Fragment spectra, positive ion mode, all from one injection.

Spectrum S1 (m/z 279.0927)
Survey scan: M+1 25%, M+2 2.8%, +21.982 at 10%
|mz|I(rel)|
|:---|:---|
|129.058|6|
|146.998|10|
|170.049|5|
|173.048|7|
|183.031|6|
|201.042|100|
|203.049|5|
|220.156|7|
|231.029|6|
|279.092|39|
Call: [M+H]+ of C18H15OP; best candidate, uncertain: Triphenylphosphine oxide, O=P(c1ccccc1)(c1ccccc1)c1ccccc1. Much of the strong signal is not assigned to this ion. Retention time: 443 s. Energy setting: 15.

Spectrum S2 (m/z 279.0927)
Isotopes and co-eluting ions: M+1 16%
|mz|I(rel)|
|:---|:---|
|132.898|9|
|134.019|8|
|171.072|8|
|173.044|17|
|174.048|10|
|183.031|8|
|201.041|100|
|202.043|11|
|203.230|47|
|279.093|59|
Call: Ion formula probably C18H16OP+. Much of the strong signal is not assigned to this ion. Retention time: 443 s. Energy setting: 15.

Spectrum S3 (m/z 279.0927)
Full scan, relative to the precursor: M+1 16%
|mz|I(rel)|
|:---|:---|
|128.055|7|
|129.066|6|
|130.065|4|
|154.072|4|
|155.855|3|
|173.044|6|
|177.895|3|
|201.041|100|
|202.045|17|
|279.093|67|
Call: [M+H]+ of C18H15OP, probably Triphenylphosphine oxide, O=P(c1ccccc1)(c1ccccc1)c1ccccc1. Much of the strong signal is not assigned to this ion. Retention time: 443 s. Energy setting: 15.

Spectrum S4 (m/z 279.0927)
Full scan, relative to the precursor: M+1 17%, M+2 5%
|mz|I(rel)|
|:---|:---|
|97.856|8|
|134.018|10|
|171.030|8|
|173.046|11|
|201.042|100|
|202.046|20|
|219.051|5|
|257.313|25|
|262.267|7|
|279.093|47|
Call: The ion is C18H16OP+. Much of the strong signal is not assigned to this ion. Retention time: 444 s. Energy setting: 15.

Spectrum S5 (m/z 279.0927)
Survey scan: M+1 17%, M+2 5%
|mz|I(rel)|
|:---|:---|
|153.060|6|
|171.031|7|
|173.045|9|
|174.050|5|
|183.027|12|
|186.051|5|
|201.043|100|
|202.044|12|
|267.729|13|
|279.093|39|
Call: The ion is C18H16OP+. This scan alone may not settle the call. Much of the strong signal is not assigned to this ion. Retention time: 444 s. Energy setting: 15.

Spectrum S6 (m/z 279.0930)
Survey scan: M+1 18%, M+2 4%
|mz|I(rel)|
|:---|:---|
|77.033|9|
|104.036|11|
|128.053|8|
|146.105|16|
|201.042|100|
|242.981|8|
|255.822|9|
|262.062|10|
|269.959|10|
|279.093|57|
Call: Ion formula probably C18H16OP+. Much of the strong signal is not assigned to this ion. Retention time: 445 s. Energy setting: 15.

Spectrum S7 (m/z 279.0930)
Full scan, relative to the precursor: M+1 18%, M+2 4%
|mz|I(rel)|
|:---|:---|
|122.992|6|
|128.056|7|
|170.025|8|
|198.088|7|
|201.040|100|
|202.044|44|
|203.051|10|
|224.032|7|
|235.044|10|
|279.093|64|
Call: The ion is C18H16OP+. Much of the strong signal is not assigned to this ion. Retention time: 445 s. Energy setting: 15.

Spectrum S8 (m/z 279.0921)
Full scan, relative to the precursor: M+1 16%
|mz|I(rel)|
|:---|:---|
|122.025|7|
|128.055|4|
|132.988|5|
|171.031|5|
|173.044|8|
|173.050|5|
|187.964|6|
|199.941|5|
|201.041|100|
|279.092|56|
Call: The ion is C18H16OP+. Much of the strong signal is not assigned to this ion. Retention time: 446 s. Energy setting: 15.

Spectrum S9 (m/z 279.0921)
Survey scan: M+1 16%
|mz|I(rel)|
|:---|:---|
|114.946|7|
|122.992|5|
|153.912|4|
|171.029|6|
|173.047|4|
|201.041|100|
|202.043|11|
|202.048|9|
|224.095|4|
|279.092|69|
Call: The ion is C18H16OP+. This scan alone may not settle the call. Much of the strong signal is not assigned to this ion. Retention time: 446 s. Energy setting: 15.

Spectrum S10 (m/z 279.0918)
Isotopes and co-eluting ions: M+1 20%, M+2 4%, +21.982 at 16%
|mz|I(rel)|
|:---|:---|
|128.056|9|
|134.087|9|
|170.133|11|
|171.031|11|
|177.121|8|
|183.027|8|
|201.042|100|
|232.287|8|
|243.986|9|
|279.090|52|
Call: The ion is C18H16OP+. Much of the strong signal is not assigned to this ion. Retention time: 447 s. Energy setting: 15.

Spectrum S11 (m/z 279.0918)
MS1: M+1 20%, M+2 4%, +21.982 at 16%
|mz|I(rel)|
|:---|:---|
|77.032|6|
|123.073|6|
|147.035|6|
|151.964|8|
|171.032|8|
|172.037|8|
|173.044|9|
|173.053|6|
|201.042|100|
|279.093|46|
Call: Ion formula probably C18H16OP+. Much of the strong signal is not assigned to this ion. Retention time: 447 s. Energy setting: 15.

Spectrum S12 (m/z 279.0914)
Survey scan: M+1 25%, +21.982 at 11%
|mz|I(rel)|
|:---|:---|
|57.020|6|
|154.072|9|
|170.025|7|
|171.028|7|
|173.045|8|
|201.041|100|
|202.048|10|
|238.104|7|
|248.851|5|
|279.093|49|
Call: The ion is C18H16OP+. Much of the strong signal is not assigned to this ion. Retention time: 448 s. Energy setting: 15.

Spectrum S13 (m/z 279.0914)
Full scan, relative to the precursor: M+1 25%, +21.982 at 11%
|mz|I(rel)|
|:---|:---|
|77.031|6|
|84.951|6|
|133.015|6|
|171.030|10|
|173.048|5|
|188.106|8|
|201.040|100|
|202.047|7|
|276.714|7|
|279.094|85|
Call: [M+H]+ of C18H15OP; best candidate, uncertain: Triphenylphosphine oxide, O=P(c1ccccc1)(c1ccccc1)c1ccccc1. Much of the strong signal is not assigned to this ion. Retention time: 448 s. Energy setting: 15.

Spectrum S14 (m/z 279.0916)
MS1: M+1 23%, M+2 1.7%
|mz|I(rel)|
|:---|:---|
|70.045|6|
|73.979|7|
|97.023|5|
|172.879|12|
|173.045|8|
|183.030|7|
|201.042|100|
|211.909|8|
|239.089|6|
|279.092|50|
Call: The ion is C18H16OP+. Much of the strong signal is not assigned to this ion. Retention time: 448 s. Energy setting: 15.

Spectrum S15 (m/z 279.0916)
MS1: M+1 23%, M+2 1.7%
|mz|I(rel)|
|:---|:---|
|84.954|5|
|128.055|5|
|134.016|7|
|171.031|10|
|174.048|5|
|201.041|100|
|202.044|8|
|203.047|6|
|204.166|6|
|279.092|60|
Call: [M+H]+ of C18H15OP, probably Triphenylphosphine oxide, O=P(c1ccccc1)(c1ccccc1)c1ccccc1. Much of the strong signal is not assigned to this ion. Retention time: 449 s. Energy setting: 15.

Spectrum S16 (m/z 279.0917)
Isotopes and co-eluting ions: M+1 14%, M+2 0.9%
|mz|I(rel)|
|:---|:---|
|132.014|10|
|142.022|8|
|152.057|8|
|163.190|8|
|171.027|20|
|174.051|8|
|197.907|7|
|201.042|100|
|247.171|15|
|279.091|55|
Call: Ion formula probably C18H16OP+. Much of the strong signal is not assigned to this ion. Retention time: 449 s. Energy setting: 15.

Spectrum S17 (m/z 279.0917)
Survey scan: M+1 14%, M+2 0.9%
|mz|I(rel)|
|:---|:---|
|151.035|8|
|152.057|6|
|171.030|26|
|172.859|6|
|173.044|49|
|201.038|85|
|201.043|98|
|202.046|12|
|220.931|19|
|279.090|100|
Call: The ion is C18H16OP+. This scan alone may not settle the call. Much of the strong signal is not assigned to this ion. Retention time: 449 s. Energy setting: 15.

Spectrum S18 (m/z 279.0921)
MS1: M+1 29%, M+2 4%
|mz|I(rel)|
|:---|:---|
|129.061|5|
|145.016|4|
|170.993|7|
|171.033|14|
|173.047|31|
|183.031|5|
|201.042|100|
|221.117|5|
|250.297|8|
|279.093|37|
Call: [M+H]+ of C18H15OP, probably Triphenylphosphine oxide, O=P(c1ccccc1)(c1ccccc1)c1ccccc1. Much of the strong signal is not assigned to this ion. Retention time: 450 s. Energy setting: 15.

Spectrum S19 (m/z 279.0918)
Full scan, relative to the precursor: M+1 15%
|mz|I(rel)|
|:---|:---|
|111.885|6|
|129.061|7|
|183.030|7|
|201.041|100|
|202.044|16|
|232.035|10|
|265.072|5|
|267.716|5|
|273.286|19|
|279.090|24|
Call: The ion is C18H16OP+. Much of the strong signal is not assigned to this ion. Retention time: 451 s. Energy setting: 15.

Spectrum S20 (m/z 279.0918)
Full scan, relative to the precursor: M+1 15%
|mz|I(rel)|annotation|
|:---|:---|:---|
|66.939|12||
|117.064|7||
|152.056|9||
|171.029|48||
|173.051|10||
|183.032|15||
|201.043|100|C12H10OP+|
|202.043|24||
|202.051|8||
|279.093|98|C18H16OP+ (precursor)|
Call: C18H16OP+; most likely C18H15OP as [M+H]+. No structure assigned. Class: Benzene and substituted derivatives. This scan alone may not settle the call. Retention time: 451 s. Energy setting: 15.
Chance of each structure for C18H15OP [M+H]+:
Triphenylphosphine oxide, O=P(c1ccccc1)(c1ccccc1)c1ccccc1, p=10%
other, p=90%

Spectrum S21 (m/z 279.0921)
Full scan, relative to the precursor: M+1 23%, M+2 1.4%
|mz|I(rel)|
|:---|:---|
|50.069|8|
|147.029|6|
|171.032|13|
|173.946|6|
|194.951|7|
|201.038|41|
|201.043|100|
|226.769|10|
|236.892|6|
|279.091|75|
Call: Ion formula probably C18H16OP+. Much of the strong signal is not assigned to this ion. Retention time: 452 s. Energy setting: 15.

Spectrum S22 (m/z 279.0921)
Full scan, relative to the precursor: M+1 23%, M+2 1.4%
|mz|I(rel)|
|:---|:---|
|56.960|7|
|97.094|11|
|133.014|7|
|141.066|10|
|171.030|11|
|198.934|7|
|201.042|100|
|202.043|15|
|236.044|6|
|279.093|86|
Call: The ion is C18H16OP+. This scan alone may not settle the call. Much of the strong signal is not assigned to this ion. Retention time: 452 s. Energy setting: 15.

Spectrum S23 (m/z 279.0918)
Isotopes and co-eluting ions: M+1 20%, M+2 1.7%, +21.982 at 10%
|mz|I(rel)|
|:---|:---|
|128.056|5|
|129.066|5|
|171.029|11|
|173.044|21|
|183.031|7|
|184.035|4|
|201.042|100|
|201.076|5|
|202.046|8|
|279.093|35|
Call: Ion formula probably C18H16OP+. This scan alone may not settle the call. Much of the strong signal is not assigned to this ion. Retention time: 454 s. Energy setting: 15.

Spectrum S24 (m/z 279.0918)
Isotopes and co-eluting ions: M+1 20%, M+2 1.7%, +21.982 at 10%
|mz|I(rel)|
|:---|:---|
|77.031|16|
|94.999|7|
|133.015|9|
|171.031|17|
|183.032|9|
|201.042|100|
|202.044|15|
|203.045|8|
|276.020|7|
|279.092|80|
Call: [M+H]+ of C18H15OP; best candidate, uncertain: Triphenylphosphine oxide, O=P(c1ccccc1)(c1ccccc1)c1ccccc1. Much of the strong signal is not assigned to this ion. Retention time: 455 s. Energy setting: 15.

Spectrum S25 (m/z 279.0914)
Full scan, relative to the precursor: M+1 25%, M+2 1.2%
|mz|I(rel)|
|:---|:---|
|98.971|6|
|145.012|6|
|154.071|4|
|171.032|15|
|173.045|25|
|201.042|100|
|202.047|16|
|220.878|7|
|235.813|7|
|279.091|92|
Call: Ion formula probably C18H16OP+. This scan alone may not settle the call. Much of the strong signal is not assigned to this ion. Retention time: 456 s. Energy setting: 15.

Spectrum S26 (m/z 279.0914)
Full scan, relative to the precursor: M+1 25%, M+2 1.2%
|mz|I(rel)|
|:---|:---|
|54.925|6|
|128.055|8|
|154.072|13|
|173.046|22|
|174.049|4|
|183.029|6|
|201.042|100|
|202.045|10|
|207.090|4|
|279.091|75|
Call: The ion is C18H16OP+. This scan alone may not settle the call. Much of the strong signal is not assigned to this ion. Retention time: 456 s. Energy setting: 15.

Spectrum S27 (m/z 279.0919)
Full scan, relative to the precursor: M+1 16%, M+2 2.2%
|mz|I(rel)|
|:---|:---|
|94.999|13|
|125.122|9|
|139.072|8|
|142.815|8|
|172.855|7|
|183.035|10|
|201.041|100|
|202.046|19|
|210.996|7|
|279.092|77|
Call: The ion is C18H16OP+. Much of the strong signal is not assigned to this ion. Retention time: 457 s. Energy setting: 15.

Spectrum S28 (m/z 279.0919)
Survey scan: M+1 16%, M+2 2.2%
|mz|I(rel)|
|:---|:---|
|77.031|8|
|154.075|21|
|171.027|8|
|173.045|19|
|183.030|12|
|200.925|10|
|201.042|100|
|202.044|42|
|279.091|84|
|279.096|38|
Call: The ion is C18H16OP+. This scan alone may not settle the call. Much of the strong signal is not assigned to this ion. Retention time: 458 s. Energy setting: 15.

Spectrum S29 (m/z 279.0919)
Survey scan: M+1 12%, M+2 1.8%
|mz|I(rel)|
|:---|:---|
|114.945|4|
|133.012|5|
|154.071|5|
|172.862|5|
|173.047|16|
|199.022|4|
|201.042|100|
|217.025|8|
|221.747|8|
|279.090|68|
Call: [M+H]+ of C18H15OP; best candidate, uncertain: Triphenylphosphine oxide, O=P(c1ccccc1)(c1ccccc1)c1ccccc1. Much of the strong signal is not assigned to this ion. Retention time: 459 s. Energy setting: 15.

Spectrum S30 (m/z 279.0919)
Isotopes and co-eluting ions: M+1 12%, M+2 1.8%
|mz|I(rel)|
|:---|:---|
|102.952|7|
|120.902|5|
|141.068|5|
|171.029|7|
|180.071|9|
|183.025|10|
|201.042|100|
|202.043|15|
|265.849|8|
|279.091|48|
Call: The ion is C18H16OP+. This scan alone may not settle the call. Much of the strong signal is not assigned to this ion. Retention time: 459 s. Energy setting: 15.

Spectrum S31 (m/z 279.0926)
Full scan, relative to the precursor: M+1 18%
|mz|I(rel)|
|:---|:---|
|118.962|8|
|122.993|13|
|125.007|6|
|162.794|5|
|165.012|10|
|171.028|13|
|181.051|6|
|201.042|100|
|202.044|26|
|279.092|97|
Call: [M+H]+ of C18H15OP, probably Triphenylphosphine oxide, O=P(c1ccccc1)(c1ccccc1)c1ccccc1. Much of the strong signal is not assigned to this ion. Retention time: 460 s. Energy setting: 15.

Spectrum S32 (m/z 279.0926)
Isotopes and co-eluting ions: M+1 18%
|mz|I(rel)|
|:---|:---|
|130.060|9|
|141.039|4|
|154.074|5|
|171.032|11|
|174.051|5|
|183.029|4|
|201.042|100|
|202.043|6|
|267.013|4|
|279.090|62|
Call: The ion is C18H16OP+. This scan alone may not settle the call. Much of the strong signal is not assigned to this ion. Retention time: 461 s. Energy setting: 15.

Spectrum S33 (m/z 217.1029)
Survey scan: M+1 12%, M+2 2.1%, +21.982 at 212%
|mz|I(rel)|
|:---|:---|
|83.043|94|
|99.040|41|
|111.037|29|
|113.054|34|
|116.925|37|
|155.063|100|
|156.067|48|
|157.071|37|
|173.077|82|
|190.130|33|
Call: No confident formula. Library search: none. Retention time: 463 s. Energy setting: 15.

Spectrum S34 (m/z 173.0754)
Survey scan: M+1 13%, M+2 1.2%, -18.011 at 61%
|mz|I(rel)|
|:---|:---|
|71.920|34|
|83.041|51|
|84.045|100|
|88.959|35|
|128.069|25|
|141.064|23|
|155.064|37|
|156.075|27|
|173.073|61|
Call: Precursor loses H2O to 155.064. No confident formula. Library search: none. Retention time: 464 s. Energy setting: 15.

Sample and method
Acquired on: Waters SYNAPT G2-S
